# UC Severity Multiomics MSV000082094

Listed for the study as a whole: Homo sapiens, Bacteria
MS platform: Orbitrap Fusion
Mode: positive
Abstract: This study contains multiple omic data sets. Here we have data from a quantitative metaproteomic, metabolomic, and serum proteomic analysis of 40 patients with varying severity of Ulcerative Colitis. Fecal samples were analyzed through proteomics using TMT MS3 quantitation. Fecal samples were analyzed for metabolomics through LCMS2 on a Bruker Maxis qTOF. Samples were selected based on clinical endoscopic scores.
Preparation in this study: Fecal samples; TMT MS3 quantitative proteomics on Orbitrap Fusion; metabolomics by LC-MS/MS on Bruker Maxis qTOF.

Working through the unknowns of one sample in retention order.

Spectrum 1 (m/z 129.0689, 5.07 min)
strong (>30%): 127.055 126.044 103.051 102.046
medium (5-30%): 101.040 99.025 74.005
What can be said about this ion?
Best ion formula, uncertain: C10H9+. This spectrum alone may not be enough to confirm it.

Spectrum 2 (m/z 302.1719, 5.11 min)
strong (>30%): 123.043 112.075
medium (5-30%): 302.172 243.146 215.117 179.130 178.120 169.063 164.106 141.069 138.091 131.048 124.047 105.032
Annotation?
C18H24NO3+; most likely C18H23NO3 as [M+H]+. No structure assigned.
Peaks: 105.032: C7H5O+ (C11H19NO2 lost); 112.075: C6H10NO+ (C12H14O2 lost); 123.043: C7H7O2+ (C11H17NO lost); 131.048: C9H7O+ (C9H17NO2 lost); 138.091: C8H12NO+ (C10H12O2 lost); 141.069: C11H9+ (C7H15NO3 lost); 164.106: C10H14NO+ (C8H10O2 lost); 169.063: C12H9O+ (C6H15NO2 lost); 178.120: C11H16NO+ (C7H8O2 lost); 302.172: C18H24NO3+ precursor
Possible structures for C18H23NO3 [M+H]+ (probability): O=C(C=CC=CCCc1ccc(O)c(O)c1)N1CCCCC1 (in silico) (0.17); other (0.83)

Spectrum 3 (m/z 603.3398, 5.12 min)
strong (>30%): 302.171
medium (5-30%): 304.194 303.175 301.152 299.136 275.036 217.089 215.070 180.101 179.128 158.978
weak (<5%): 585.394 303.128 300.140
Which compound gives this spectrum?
Best ion formula, uncertain: C36H47N2O6+. This ion alone may not settle the call.
Peaks: 179.128: C8H19O4+; 180.101: C10H14NO2+; 215.070: C13H11O3+; 299.136: C17H19N2O3+; 300.140: C14H22NO6+; 301.152: C17H21N2O3+; 302.171: C18H24NO3+
